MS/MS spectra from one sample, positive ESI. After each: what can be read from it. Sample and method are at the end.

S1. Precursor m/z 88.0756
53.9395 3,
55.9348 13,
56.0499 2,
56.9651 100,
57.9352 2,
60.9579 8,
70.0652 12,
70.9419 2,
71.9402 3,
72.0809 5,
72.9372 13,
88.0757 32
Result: Likely formula C4H9NO ([M+H]+, ion C4H10NO+). Some main peaks are unassigned, so the spectrum may be mixed. Retention time: 3.7 min.

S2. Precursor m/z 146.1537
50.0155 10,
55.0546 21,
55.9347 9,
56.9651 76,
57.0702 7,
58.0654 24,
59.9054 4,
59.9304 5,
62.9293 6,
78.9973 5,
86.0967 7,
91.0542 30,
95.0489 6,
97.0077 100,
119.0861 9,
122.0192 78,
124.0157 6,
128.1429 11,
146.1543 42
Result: Tentative composition C8H20NO+. This spectrum alone may not be enough to confirm it. Some main peaks are unassigned, so the spectrum may be mixed. Retention time: 3.0 min.

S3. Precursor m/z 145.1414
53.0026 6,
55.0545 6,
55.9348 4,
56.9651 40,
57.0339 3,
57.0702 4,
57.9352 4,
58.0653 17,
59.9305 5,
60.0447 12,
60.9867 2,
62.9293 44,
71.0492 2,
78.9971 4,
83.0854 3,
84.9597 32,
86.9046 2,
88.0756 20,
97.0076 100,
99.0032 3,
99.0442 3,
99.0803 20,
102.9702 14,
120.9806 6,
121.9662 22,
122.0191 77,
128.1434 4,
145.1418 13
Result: Ion formula C8H18NO+; adduct and structure open. What was isolated is the M+1 isotope of that ion. Retention time: 0.4 min.

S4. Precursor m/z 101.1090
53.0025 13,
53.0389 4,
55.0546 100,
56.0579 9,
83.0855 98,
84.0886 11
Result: By mass alone: 55.0546 C4H7+. Retention time: 2.8 min.

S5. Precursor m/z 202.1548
56.9651 4,
70.0653 5 = C4H8N+,
72.0444 72 = C3H6NO+,
84.0809 3,
114.0913 10 = C6H12NO+ from *CCN1CCOCC1,
115.0865 100 = C5H11N2O+ from *CCNC(=O)N(C)C,
157.0971 36 = C7H13N2O2+,
191.1363 2,
202.1552 31 = precursor
Result: Likely 1,1-dimethyl-3-(2-morpholin-4-ylethyl)urea, CN(C)C(=O)NCCN1CCOCC1 (C9H19N3O2, [M+H]+). Class: Oxazinanes. Confidence 0.79. Retention time: 1.9 min.
Candidates for C9H19N3O2 [M+H]+, with the chance of each: 1,1-dimethyl-3-(2-morpholin-4-ylethyl)urea, CN(C)C(=O)NCCN1CCOCC1, p=0.79 | other, p=0.21

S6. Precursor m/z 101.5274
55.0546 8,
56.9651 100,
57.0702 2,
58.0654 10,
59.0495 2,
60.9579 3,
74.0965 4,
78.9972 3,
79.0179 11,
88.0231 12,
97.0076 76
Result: Unassigned. Retention time: 0.8 min.

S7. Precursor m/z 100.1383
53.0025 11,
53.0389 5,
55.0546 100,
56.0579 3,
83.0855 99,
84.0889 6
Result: Unknown. Retention time: 2.9 min.

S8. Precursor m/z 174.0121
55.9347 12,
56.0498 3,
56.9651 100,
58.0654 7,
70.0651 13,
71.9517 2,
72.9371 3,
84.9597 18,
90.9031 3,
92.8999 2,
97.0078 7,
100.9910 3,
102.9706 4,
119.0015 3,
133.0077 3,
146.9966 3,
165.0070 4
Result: Likely inorganic or metal-containing ion. Confidence 0.80. Retention time: 1.5 min.

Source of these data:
Organism: Homo sapiens
Acquired on: Q Exactive
Clinical group: first episode psychosis
Material: plasma
Project: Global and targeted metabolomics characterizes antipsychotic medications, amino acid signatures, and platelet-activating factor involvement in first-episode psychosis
